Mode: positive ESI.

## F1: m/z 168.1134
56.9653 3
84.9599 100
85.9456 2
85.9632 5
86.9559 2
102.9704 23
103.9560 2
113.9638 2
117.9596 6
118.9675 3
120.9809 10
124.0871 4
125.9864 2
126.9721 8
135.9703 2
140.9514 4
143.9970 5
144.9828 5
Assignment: Tentative composition C8H14N3O+. Much of the strong signal is not assigned to this ion. tR 8.3 min.

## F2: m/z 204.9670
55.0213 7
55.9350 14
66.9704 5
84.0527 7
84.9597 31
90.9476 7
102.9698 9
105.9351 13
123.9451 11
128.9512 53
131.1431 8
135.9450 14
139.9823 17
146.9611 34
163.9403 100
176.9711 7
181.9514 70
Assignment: Likely inorganic or metal-containing ion. (p = 0.80). tR 0.9 min.

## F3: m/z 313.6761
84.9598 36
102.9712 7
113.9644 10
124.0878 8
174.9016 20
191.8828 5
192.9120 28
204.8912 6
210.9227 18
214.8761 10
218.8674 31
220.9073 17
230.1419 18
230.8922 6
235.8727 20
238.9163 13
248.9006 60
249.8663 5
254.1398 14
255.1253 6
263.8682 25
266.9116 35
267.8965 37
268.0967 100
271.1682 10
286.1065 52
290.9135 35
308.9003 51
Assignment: Likely inorganic or metal-containing ion. (p = 0.65). tR 8.3 min.

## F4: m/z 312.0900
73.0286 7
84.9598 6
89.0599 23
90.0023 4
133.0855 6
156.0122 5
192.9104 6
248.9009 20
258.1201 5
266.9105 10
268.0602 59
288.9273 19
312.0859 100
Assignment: Fragments with one fitting formula: 89.0599 C4H9O2+, 73.0286 C3H5O2+. tR 1.7 min.

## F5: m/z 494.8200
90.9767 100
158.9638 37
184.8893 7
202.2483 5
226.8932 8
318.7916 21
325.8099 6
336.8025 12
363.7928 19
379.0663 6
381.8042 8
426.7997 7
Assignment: Likely inorganic or metal-containing ion. (p = 0.65). tR 8.2 min.

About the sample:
Instrument: Q Exactive
Preparation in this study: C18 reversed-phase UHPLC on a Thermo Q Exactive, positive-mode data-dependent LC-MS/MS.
Run type: standard
Material: standard mix
Method: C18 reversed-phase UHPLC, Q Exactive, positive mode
Title: EMP 500 Metabolomics
